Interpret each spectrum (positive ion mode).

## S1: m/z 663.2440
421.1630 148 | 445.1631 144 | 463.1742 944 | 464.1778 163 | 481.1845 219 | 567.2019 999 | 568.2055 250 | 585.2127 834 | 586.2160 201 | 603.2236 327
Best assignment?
Peaks explained: 603.2236 C34H35O10+, 585.2127 C34H33O9+, 567.2019 C34H31O8+, 463.1742 C27H27O7+. Ion formula probably C36H39O12+. Eluted at 7.5 min.

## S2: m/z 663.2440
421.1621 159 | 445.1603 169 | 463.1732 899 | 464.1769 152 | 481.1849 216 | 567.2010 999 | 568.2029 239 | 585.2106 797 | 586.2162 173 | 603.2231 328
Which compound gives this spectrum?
Fragments: 603.2231 C34H35O10+, 585.2106 C34H33O9+, 567.2010 C34H31O8+, 481.1849 C27H29O8+. Ion formula probably C36H39O12+. Eluted at 7.6 min.

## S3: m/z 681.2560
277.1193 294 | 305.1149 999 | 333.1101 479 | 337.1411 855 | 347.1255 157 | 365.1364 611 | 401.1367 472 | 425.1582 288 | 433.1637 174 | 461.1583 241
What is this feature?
Composition C36H41O13+; not identified further. Another ion of the same compound would help confirm this. Eluted at 7.8 min.

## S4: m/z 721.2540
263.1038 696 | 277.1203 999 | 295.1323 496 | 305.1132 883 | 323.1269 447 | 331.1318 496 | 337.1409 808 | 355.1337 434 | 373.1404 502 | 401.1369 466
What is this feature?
C36H42NaO14+; most likely C36H42O14 as [M+Na]+. No structure assigned. Another ion of the same compound would help confirm this. Eluted at 7.8 min.

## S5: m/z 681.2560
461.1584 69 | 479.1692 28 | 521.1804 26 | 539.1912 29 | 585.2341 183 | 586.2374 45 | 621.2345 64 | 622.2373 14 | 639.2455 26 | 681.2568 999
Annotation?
Main product ions: 621.2345 C34H37O11+, 585.2341 C31H37O11+, 539.1912 C29H31O10+, 461.1584 C27H25O7+. Ion formula probably C36H41O13+. Eluted at 7.9 min.

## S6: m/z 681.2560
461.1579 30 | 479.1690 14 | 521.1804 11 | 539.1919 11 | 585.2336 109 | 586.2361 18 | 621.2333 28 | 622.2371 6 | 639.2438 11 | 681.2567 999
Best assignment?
Peaks explained: 621.2333 C34H37O11+, 585.2336 C31H37O11+, 479.1690 C27H27O8+. Ion formula probably C36H41O13+. Eluted at 8.0 min.

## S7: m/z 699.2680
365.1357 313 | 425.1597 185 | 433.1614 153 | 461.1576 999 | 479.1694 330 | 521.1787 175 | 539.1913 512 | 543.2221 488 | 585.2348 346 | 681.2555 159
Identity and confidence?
Fragments: 543.2221 C29H35O10+, 539.1913 C29H31O10+. C36H43O14+; most likely C36H42O14 as [M+H]+. No structure assigned. Eluted at 8.0 min.

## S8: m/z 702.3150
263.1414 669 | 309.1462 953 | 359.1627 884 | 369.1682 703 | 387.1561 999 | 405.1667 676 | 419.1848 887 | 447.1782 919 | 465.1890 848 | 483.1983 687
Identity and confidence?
Ion formula probably C36H48NO13+. Eluted at 8.2 min.

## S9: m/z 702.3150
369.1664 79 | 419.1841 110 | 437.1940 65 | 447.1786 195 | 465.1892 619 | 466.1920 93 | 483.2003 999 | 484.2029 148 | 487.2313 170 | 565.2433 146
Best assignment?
Assigned ions: 565.2433 C32H37O9+, 487.2313 C27H35O8+, 483.2003 C27H31O8+. Ion formula probably C36H48NO13+. Eluted at 8.2 min.
Chance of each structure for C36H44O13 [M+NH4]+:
Trichagmalin D, CC=C(C)C(=O)OC1C2(C)CC3(O)C(C)(C4CCC5(C)C(=C4C(OC(C)=O)C13O)C(OC(C)=O)C(=O)OC5c1ccoc1)C2CC(=O)OC, p=0.21
CC=C(C)C(=O)OC1C(C)(C)C(CC(=O)OC)C2(C)C(=O)C1(O)C(OC(C)=O)C1=C3C(OC(C)=O)C(=O)OC(c4ccoc4)C3(C)CCC12, p=0.04
something else, p=0.75

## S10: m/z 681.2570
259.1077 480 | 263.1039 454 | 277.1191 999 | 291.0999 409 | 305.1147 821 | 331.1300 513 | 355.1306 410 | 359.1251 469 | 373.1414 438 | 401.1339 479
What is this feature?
Ion formula probably C36H41O13+. This scan alone may not settle the call. Eluted at 8.5 min.

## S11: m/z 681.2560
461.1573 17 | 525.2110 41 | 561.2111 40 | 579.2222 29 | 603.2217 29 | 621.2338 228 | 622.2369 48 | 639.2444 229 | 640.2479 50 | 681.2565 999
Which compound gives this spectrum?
Ion formula probably C36H41O13+. This scan alone may not settle the call. Eluted at 8.5 min.

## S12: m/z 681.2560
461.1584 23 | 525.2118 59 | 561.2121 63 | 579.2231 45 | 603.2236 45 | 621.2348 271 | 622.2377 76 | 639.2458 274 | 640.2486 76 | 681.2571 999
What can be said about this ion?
Ion formula probably C36H41O13+. This scan alone may not settle the call. Eluted at 8.6 min.

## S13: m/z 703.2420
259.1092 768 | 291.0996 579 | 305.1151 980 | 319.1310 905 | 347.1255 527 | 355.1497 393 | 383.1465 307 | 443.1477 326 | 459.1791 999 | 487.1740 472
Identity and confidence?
Ion formula probably C36H40NaO13+. Another ion of the same compound would help confirm this. Eluted at 8.6 min.

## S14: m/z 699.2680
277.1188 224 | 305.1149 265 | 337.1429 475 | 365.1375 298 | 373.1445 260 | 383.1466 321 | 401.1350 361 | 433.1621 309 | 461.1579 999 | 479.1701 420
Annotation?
Composition C36H43O14+; not identified further. This scan alone may not settle the call. Eluted at 8.6 min.

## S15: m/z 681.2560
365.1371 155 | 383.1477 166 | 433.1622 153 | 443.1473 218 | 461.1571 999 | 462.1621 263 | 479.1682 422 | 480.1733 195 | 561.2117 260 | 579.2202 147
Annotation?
Composition C36H41O13+; not identified further. Eluted at 8.7 min.

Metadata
Organism or sample type: Swietenia macrophylla
Acquired on: Xevo G2-S QTof
Method: UPLC Xevo G2-S QTof, ESI positive, DDA, BEH C18
Extract: dichloromethane extract, C18 SPE cleaned
Material: leaves
Study: Propagating annotations of molecular networks using isolated standard: The case study of the Swietenia macrophylla
Repository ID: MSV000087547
